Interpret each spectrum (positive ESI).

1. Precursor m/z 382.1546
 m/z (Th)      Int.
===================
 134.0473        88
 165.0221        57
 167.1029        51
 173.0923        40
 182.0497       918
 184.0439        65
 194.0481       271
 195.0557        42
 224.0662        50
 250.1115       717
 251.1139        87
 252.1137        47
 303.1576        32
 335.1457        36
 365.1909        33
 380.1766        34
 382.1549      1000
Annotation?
Neutral losses: C5H8O4 to 250.1115. Likely CSc1nc(NCC=C(C)C)c2ncn(C3OC(CO)C(O)C3O)c2n1 (C16H23N5O4S, [M+H]+). Class: Purine nucleosides. (p = 0.76). Retention time: 3.0 min.
Ranked candidates for C16H23N5O4S [M+H]+: 0.76 CSc1nc(NCC=C(C)C)c2ncn(C3OC(CO)C(O)C3O)c2n1; 0.24 none of these

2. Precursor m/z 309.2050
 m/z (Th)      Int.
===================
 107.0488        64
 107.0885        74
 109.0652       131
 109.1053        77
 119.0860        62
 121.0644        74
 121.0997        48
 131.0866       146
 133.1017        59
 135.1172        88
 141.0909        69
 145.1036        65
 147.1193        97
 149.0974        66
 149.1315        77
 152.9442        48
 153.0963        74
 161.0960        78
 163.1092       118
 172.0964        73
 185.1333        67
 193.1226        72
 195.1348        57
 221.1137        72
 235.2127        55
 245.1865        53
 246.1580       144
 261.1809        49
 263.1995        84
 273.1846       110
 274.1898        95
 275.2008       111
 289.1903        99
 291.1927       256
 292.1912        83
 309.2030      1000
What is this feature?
Neutral losses: H2O to 291.1927, 2 H2O to 273.1846, CH2O2 to 263.1995. Low-mass fragments fit 135.1172 C10H15+, 119.0860 C9H11+, 109.0652 C7H9O+. Retention time: 3.3 min.

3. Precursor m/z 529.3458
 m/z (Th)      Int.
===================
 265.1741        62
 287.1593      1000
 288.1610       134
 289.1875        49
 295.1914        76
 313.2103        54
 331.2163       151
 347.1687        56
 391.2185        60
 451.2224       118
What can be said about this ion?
Candidate ion formulas, none certain: C31H49N2O3S+ (84% of fragment height). Retention time: 3.8 min.

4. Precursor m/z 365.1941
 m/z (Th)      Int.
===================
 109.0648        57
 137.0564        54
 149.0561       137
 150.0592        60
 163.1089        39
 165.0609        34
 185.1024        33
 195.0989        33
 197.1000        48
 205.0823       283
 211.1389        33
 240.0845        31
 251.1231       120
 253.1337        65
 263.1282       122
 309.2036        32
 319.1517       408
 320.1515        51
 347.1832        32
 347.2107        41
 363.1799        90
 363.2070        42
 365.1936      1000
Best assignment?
Neutral losses: C2H6O to 319.1517. Ion C18H30NaO6+, likely [M+Na]+ of C18H30O6; structure open. (p = 0.77). Retention time: 3.3 min.

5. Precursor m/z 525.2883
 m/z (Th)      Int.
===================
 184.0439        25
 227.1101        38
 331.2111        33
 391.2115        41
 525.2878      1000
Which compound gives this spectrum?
Likely undecaethylene glycol, OCCOCCOCCOCCOCCOCCOCCOCCOCCOCCOCCO (C22H46O12, [M+Na]+). Class: Organooxygen compounds. This ion alone may not settle the call. (p = 0.80). Retention time: 2.7 min.

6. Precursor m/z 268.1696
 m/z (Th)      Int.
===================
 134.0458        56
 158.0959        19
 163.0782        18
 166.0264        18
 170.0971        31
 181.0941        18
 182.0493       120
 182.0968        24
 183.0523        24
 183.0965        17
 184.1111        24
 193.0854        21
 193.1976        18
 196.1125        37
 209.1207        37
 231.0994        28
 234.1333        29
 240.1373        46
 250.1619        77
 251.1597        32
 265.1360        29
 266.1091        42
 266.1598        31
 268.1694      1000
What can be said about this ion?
Neutral losses: C2H4 to 240.1373. Ion C18H22NO+, likely [M+H]+ of C18H21NO; structure open. Retention time: 2.8 min.

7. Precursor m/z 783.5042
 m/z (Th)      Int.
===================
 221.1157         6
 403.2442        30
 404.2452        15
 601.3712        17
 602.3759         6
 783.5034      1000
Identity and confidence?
Tentative composition C44H72NaO10+. (p = 0.52). Retention time: 1.0 min.

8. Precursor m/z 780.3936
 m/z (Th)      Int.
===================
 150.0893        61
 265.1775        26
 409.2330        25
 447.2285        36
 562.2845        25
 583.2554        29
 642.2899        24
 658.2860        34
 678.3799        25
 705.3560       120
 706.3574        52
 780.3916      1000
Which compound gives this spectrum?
Ion C42H55N5NaO8+, likely [M+Na]+ of C42H55N5O8; structure open. Class: Peptidomimetics. This ion alone may not settle the call. (p = 0.93). Retention time: 3.8 min.

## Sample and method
Organism or sample type: Cyanobacteria
Instrument: maXis
Dataset: Cyanobacteria Plate 32 33 34
MassIVE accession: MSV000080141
